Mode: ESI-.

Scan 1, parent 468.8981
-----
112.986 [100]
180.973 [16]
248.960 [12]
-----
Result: Probably not a sample metabolite as such: salt cluster ion, C7H3O10F6Na3K-.

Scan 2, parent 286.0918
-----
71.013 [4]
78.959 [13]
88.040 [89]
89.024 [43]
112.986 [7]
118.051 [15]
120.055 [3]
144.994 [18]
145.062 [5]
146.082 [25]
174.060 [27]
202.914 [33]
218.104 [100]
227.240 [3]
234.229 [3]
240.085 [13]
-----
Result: Neutral losses: CH2O2 to 240.085. No formula scored well. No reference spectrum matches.

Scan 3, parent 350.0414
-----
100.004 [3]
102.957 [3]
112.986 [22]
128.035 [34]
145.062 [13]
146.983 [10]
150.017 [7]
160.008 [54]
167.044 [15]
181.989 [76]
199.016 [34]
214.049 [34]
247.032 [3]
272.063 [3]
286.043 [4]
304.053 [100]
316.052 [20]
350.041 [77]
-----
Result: Neutral losses: H2S to 316.052. No formula scored well. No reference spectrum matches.

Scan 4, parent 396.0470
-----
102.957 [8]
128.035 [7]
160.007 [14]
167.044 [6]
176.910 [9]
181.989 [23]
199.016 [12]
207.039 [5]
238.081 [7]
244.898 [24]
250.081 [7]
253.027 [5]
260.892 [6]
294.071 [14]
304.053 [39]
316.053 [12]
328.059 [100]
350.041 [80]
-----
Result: Neutral losses: CH2O2 to 350.041. No formula scored well. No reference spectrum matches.

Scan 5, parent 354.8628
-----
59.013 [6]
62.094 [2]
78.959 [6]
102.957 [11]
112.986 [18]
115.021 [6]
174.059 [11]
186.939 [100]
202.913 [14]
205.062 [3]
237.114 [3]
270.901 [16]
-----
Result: Likely inorganic or metal-containing ion.

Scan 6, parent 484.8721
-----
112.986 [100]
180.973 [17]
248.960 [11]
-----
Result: Probably not a sample metabolite as such: salt cluster ion, C7H7O14Na4K2-.

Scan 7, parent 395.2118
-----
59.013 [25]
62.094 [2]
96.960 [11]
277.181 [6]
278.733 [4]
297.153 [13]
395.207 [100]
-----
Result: Ion formula probably C21H31O7-.
Peak assignments: 395.207 C21H31O7- (precursor); 277.181 C17H25O3-; 59.013 C2H3O2-

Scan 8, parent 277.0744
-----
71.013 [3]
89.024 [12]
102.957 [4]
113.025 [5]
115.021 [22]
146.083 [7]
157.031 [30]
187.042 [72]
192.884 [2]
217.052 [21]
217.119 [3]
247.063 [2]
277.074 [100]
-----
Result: Neutral losses: C2H4O2 to 217.052, C6H10O5 to 115.021. No formula scored well. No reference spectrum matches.

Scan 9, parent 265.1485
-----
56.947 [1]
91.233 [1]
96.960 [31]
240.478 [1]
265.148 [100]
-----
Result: Likely formula C12H26O4S ([M-H]-, ion C12H25O4S-). Class: Organic sulfuric acids and derivatives. This scan alone may not settle the call.
Peak assignments: 265.148 C12H25O4S- (precursor); 96.960 HO4S-
Structure candidates for C12H26O4S [M-H]-, most likely first: Dodecyl sulfate, CCCCCCCCCCCCOS(=O)(=O)O (0.26); dodecan-5-yl hydrogen sulfate, CCCCCCCC(CCCC)OS(=O)(=O)O (0.03); dodecan-4-yl hydrogen sulfate, CCCCCCCCC(CCC)OS(=O)(=O)O (0.03); none of these (0.68)

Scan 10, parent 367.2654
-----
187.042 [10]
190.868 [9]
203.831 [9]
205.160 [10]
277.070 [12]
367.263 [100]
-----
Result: Ion formula probably C25H35O2-.

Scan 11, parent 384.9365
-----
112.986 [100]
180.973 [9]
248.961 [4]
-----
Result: Probably not a sample metabolite as such: salt cluster ion, C6O6F9Na2-.

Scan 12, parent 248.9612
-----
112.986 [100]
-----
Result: Probably not a sample metabolite as such: salt cluster ion, C4O4F6Na-.

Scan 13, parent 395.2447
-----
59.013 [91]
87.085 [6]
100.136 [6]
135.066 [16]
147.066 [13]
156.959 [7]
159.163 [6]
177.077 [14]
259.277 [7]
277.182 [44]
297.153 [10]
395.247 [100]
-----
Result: Likely CC(C)(C)c1cc(CCC(=O)OCC(CO)(CO)CO)cc(C(C)(C)C)c1O (C22H36O6, [M-H]-).
Peak assignments: 395.247 C22H35O6- (precursor); 277.182 C17H25O3- (piece *OC(=O)CCc1cc(C(C)(C)C)c(O)c(C(C)(C)C)c1); 177.077 C7H13O5- (piece *CC(=O)OCC(CO)(CO)CO); 147.066 C6H11O4-; 135.066 C5H11O4- (piece *OCC(CO)(CO)CO); 59.013 C2H3O2- acetate or sugar cross-ring ion
Structure candidates for C22H36O6 [M-H]-, most likely first: CC(C)(C)c1cc(CCC(=O)OCC(CO)(CO)CO)cc(C(C)(C)C)c1O (0.72); CCCCc1cc(CCC(=O)OCC(CO)(CO)CO)cc(CCCC)c1O (0.03); none of these (0.25)

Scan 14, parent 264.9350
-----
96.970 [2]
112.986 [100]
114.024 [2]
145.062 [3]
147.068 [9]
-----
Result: Likely inorganic or metal-containing ion.

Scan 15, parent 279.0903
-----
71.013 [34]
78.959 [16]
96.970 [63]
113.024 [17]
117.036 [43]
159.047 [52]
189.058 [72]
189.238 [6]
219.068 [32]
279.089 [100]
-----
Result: Neutral losses: C2H4O2 to 219.068, C6H10O5 to 117.036. No formula scored well. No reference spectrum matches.

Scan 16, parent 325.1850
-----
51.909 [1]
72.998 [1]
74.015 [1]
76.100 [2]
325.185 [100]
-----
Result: Ion formula probably C18H29O3S-.

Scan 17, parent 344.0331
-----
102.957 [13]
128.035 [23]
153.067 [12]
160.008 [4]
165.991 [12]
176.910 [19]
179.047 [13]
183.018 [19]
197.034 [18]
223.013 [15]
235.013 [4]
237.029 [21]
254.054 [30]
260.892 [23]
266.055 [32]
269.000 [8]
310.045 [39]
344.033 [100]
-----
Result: Neutral losses: H2S to 310.045, C2H5NO2 to 269.000. No formula scored well. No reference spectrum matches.

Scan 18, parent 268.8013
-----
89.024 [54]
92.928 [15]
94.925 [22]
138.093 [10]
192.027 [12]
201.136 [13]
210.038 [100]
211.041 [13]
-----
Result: No formula scored well. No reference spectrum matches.

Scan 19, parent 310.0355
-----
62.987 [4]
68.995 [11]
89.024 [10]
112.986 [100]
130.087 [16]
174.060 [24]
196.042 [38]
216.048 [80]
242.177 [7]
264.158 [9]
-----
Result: No formula scored well. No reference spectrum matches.

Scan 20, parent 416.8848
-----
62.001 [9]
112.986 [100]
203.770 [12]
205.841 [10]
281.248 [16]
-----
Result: Likely inorganic or metal-containing ion.

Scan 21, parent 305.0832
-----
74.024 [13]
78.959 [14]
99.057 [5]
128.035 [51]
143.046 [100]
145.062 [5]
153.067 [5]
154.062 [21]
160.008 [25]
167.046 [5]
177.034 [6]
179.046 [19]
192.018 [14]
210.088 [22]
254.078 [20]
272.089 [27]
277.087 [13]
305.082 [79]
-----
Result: Neutral losses: CO to 277.087. No formula scored well. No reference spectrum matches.

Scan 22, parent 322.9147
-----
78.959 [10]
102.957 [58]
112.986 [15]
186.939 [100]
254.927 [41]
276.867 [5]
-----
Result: Likely inorganic or metal-containing ion.

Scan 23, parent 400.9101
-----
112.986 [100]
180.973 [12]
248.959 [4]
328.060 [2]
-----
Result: Probably not a sample metabolite as such: salt cluster ion, C6O6F9NaK-.

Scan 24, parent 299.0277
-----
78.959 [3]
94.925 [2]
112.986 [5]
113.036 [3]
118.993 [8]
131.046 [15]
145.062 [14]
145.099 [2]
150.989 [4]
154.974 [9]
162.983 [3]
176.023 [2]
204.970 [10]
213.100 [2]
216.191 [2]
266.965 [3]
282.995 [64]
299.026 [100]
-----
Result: Ranked ion formulas (unconfirmed): C12H12ClN2O3S- (score 0.09, explains 61%). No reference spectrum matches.

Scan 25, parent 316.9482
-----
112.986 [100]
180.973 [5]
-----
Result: Probably not a sample metabolite as such: salt cluster ion, C5HO6F6Na2-.

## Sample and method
Organism: Homo sapiens
Acquired on: Thermo Q Exactive Orbitrap
Preparation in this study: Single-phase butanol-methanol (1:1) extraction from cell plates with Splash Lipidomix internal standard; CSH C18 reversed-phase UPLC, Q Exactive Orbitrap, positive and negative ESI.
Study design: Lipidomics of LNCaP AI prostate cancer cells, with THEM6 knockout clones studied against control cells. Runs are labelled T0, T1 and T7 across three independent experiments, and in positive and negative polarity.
Sample metadata: method: negative polarity, reversed-phase C18; material: LNCaP AI cells; strain: LNCaP AI; extract: butanol-methanol (1:1)
Data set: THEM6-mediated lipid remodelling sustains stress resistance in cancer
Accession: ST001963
